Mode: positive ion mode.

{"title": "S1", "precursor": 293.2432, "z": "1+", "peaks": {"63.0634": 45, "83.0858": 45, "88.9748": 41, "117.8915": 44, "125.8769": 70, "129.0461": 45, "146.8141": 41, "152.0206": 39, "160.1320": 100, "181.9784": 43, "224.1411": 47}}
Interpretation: [M+H]+ of C14H32N2O4; best candidate, uncertain: Edetol, CC(O)CN(CCN(CC(C)O)CC(C)O)CC(C)O. Retention 2.0 min.

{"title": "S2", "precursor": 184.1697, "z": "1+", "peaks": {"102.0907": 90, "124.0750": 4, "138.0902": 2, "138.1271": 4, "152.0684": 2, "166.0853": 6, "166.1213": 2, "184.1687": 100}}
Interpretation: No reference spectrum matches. Tentative formulas, best first: C11H22NO+ 0.57. If right, neutral C11H21NO, [M+H]+. If C11H22NO+: fragment formulas: 138.1271 C9H16N+, 102.0907 C5H12NO+. Retention 1.9 min.

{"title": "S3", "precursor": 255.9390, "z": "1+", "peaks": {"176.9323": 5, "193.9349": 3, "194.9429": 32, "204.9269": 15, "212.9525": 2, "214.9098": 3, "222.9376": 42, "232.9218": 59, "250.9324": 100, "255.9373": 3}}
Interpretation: Reads as inorganic or metal-containing ion. Retention 0.8 min.

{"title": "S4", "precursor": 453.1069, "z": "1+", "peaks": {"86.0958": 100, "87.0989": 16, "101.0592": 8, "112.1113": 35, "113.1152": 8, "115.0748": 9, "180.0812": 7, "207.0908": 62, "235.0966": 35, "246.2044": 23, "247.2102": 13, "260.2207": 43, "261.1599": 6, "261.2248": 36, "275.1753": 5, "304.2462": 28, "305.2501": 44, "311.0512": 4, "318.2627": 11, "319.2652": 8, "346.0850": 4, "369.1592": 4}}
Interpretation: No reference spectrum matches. No formula scored well. Low-mass fragments fit 115.0748 C6H11O2+, 112.1113 C7H14N+, 101.0592 C5H9O2+, 86.0958 C5H12N+. Often a marker: 86.0958 (leucine or isoleucine immonium); isomers are possible. Retention 5.9 min.

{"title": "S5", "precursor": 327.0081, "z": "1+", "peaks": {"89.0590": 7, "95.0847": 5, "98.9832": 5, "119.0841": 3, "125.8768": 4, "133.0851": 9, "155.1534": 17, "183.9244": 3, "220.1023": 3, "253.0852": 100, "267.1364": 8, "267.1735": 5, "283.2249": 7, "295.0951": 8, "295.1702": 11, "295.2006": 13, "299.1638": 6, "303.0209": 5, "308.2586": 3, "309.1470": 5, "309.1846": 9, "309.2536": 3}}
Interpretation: Tentative composition C9H19Cl3O4P+. This scan alone may not settle the call. Retention 8.3 min.

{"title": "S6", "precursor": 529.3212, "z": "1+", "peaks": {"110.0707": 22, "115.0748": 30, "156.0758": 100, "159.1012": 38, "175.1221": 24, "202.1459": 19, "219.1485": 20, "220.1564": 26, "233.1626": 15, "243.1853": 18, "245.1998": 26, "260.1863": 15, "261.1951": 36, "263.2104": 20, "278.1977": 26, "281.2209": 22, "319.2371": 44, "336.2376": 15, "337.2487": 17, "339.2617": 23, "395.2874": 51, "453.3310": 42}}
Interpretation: Composition C24H49O12+; not identified further. This ion alone may not settle the call. Retention 6.1 min.

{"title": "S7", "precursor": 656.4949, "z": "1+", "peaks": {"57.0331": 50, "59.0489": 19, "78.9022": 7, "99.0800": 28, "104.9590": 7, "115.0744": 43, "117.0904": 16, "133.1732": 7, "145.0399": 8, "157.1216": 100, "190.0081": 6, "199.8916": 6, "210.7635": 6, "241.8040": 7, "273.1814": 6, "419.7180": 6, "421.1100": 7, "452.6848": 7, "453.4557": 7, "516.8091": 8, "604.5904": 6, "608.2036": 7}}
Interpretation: Ion C33H70NO11+, likely [M+NH4]+ of C33H66O11; structure open. Class: Organooxygen compounds. Retention 9.7 min.
Fragment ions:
  57.0331 C3H5O+
  59.0489 C3H7O+
  99.0800 C6H11O+
  115.0744 C6H11O2+
  117.0904 C6H13O2+
  157.1216 C9H17O2+
Structure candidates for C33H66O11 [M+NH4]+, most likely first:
  10% C=CCOCC(C)OCC(C)OCC(C)OCC(C)OCC(C)OCC(C)OCC(C)OCC(C)OCC(C)OCC(C)O (in silico)
  8% C=CCOC(C)COC(C)COC(C)COC(C)COC(C)COC(C)COC(C)COC(C)COC(C)COC(C)CO (in silico)
  3% CCC(C)(C)C(=O)OCC(C)OCC(C)OCC(C)OCC(C)OCC(C)OCC(C)OCC(C)OCC(C)OCC(C)O
  3% C=CCOCCCOCCCOCCCOCCCOCCCOCCCOCCCOCCCOCCCOCC(C)O
  76% something else

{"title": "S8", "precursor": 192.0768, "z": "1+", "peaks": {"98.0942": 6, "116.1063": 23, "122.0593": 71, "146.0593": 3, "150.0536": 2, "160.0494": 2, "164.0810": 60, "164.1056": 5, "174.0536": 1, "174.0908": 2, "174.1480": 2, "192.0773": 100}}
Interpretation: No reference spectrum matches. No formula scored well. Losses from the precursor: CO to 164.0810. Low-mass fragments fit 122.0593 C7H8NO+, 116.1063 C6H14NO+. Retention 0.9 min.

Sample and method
Source given for the study: environmental samples
Mass spectrometer: LTQ Orbitrap Elite
Method: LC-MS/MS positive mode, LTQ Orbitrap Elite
Setting: river water (Tijuana River)
Extract: PPL solid-phase extraction
Site: Tijuana River
Material: seawater or river water
Latitude and longitude as deposited: 32.55 N, 117.08 W
Data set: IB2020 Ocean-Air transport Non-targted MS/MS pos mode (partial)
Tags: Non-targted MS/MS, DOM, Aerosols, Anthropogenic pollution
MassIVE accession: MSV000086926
